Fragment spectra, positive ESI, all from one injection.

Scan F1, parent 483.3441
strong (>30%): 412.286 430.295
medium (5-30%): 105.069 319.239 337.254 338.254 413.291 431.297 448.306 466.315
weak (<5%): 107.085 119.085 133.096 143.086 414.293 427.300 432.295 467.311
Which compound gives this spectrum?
Composition C26H47N2O6+; not identified further. Observed at 862 s.

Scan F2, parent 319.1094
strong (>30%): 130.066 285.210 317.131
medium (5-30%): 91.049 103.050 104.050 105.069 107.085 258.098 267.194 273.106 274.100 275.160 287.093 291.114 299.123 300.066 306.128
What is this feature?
Small ions: 107.085 C8H11+, 105.069 C8H9+. Observed at 825 s.

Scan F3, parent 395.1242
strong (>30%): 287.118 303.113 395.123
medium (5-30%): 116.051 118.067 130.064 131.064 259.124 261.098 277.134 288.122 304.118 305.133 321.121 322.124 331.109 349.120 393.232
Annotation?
Neutral losses: C2H2O3 to 321.121. Small ions: 130.064 C9H8N+. Possible markers: 130.064 (indole methylene). Candidate ion formulas, none certain: C19H18F3N2O4+ (score 0.20, explains 79%). Observed at 874 s.

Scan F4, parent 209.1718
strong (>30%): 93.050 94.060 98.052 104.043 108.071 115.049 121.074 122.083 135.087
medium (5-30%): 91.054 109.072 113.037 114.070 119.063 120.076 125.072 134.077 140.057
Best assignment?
Unassigned. Observed at 826 s.

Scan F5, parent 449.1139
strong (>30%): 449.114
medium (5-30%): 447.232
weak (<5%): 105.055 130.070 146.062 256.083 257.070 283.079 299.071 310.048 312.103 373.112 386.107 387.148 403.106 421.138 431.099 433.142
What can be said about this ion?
Neutral losses: H2O to 431.099, CH2O2 to 403.106. Small ions: 105.055 C4H9O3+. Observed at 834 s.

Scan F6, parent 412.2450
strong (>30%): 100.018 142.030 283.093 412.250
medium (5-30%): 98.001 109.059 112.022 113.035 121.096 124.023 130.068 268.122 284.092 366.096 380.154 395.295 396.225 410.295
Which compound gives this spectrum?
Small ions: 121.096 C4H13N2O2+. Observed at 846 s.

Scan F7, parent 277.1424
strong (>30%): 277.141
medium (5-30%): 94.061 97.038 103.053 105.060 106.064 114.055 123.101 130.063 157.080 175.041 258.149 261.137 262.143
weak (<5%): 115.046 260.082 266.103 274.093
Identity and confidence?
Small ions: 114.055 C5H8NO2+, 103.053 C8H7+. Observed at 804 s.

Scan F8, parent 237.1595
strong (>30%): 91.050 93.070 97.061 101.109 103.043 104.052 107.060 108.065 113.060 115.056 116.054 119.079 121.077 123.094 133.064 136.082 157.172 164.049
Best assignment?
Small ions: 107.060 C6H7N2+, 93.070 C7H9+. Observed at 805 s.

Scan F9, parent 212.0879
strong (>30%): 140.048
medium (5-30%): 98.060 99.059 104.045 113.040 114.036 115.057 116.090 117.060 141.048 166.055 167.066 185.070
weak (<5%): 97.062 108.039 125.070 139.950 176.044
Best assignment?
Neutral losses: CH3NO to 167.066. Small ions: 98.060 C5H8NO+. Observed at 826 s.

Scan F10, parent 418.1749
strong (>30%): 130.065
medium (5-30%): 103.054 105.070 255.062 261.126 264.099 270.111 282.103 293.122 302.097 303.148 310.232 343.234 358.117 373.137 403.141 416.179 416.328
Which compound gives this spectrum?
Small ions: 130.065 C9H8N+, 105.070 C8H9+, 103.054 C8H7+. Possible markers: 130.065 (indole methylene). Observed at 805 s.

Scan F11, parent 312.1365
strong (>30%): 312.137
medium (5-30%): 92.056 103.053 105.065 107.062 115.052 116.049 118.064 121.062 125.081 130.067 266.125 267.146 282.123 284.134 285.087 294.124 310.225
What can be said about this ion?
Neutral losses: H2O to 294.124, CH2O to 282.123. Small ions: 118.064 C8H8N+, 116.049 C8H6N+, 105.065 C3H9N2O2+. Observed at 803 s.

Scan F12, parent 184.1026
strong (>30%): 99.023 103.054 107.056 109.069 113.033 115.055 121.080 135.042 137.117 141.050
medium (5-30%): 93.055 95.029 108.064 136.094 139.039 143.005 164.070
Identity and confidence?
Neutral losses: C2H5NO2 to 109.069. Small ions: 108.064 C3H10NO3+. Observed at 835 s.

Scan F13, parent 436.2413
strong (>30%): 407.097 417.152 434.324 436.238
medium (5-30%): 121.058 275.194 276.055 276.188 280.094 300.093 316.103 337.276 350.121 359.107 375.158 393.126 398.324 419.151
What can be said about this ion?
Unassigned. Observed at 847 s.

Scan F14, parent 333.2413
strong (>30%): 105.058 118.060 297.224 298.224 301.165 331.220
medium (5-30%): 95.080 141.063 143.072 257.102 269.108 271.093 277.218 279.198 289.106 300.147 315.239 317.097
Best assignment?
Not annotated. Observed at 844 s.

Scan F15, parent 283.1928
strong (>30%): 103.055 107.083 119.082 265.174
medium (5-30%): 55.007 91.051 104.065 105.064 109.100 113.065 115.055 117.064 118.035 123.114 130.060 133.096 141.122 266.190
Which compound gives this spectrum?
Unassigned. Observed at 843 s.

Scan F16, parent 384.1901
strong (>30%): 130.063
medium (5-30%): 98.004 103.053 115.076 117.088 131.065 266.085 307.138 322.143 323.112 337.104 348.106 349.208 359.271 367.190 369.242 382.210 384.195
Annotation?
Small ions: 115.076 C6H11O2+, 103.053 C8H7+. Observed at 790 s.

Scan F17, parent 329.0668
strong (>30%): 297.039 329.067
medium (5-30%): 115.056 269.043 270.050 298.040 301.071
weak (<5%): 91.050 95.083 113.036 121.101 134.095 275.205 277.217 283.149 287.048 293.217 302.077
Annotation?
Neutral losses: CH4O to 297.039, C2H4O2 to 269.043. Observed at 810 s.

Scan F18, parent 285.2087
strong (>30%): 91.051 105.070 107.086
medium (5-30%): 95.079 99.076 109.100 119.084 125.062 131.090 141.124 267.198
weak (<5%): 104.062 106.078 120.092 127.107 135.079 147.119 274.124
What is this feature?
Small ions: 109.100 C8H13+, 107.086 C8H11+. Observed at 816 s.

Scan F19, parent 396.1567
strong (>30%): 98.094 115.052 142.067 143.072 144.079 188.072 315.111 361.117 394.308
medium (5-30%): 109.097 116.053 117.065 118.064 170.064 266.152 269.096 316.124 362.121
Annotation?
Neutral losses: H2O + NH3 to 361.117. Small ions: 118.064 C8H8N+, 117.065 C4H9N2O2+. Observed at 841 s.

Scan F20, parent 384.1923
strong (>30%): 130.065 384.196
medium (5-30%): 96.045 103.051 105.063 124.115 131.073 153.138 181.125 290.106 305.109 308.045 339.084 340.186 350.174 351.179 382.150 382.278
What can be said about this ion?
Small ions: 153.138 C9H17N2+, 130.065 C9H8N+. Possible markers: 130.065 (indole methylene). Observed at 871 s.

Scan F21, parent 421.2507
strong (>30%): 278.174 [C16H24NO3+]
medium (5-30%): 144.094 260.171 279.179 351.234 387.249 403.235 [C26H31N2O2+ (H2O lost)] 419.215
weak (<5%): 115.057 118.064 [C8H8N+] 121.064 129.055 [C6H9O3+] 130.071 302.081 362.121 375.118 406.170 419.115
Which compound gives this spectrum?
Ion formula probably C26H33N2O3+. Observed at 852 s.

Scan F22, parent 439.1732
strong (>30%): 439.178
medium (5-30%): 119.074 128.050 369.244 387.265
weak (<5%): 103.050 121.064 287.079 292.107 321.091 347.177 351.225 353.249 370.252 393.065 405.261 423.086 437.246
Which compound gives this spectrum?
Small ions: 103.050 C3H7N2O2+. Observed at 828 s.

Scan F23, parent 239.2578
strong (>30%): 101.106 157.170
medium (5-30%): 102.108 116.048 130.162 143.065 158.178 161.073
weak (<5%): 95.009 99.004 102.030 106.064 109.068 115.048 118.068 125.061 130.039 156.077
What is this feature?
No confident match or formula. Observed at 807 s.

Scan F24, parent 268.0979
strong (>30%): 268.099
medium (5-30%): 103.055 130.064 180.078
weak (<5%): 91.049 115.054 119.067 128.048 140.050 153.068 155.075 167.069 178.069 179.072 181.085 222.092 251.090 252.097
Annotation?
Small ions: 130.064 C9H8N+, 115.054 C9H7+. Possible markers: 130.064 (indole methylene). Observed at 857 s.

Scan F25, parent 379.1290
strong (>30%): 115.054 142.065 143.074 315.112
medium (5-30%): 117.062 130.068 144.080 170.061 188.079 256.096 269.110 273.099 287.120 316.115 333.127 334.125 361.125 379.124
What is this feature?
Small ions: 144.080 C10H10N+, 142.065 C10H8N+, 115.054 C9H7+. Observed at 837 s.

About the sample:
Species: Bacteria (unidentified marine isolate)
Mass spectrometer: micrOTOF-Q II
Preparation in this study: Cultures in A1 liquid medium extracted with ethyl acetate; reverse phase C18 LC-MS on micrOTOF-Q II, electrospray positive mode.
Run details: method: C18 reverse phase, ESI positive, micrOTOF-Q II; extract: ethyl acetate; setting: cnidarian-associated; medium: A1 liquid medium; material: bacterial culture extract; insecticidal activity class: C
Data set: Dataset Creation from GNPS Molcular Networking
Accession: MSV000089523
